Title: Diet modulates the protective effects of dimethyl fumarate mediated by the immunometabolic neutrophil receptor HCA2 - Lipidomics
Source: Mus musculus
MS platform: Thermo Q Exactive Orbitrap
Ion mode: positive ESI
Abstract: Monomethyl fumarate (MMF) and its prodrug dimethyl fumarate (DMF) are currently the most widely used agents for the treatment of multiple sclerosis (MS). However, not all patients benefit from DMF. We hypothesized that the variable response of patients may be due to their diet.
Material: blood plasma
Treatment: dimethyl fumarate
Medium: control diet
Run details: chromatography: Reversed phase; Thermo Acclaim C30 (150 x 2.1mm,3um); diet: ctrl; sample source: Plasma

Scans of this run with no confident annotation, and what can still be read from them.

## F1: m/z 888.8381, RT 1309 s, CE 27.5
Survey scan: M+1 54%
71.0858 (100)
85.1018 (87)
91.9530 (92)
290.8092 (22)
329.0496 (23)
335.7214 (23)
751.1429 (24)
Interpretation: Ion formula probably C57H110NO5+.
Peaks: m/z 85.1018 C6H13+; m/z 71.0858 C5H11+

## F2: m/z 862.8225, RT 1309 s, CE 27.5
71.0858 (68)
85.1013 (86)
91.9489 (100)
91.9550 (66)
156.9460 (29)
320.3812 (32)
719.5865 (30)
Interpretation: Composition C55H108NO5+; not identified further. This scan alone may not settle the call. Much of the strong signal is not assigned to this ion.

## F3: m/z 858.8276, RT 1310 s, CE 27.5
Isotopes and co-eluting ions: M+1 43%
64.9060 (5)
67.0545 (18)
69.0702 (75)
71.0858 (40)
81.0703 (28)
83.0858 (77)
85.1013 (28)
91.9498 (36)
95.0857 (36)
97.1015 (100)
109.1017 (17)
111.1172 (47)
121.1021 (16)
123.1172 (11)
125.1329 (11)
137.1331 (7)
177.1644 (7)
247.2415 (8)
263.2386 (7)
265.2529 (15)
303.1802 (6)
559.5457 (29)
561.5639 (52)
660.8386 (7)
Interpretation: Ion formula probably C56H108NO4+. This ion alone may not settle the call.
Peaks: m/z 561.5639 C38H73O2+; m/z 559.5457 C38H71O2+; m/z 265.2529 C18H33O+; m/z 263.2386 C18H31O+; m/z 247.2415 C18H31+; m/z 177.1644 C13H21+; m/z 137.1331 C10H17+; m/z 125.1329 C9H17+; m/z 123.1172 C9H15+; m/z 121.1021 C9H13+; m/z 111.1172 C8H15+; m/z 109.1017 C8H13+; m/z 97.1015 C7H13+; m/z 95.0857 C7H11+; m/z 85.1013 C6H13+; m/z 83.0858 C6H11+; m/z 81.0703 C6H9+; m/z 71.0858 C5H11+; m/z 69.0702 C5H9+; m/z 67.0545 C5H7+
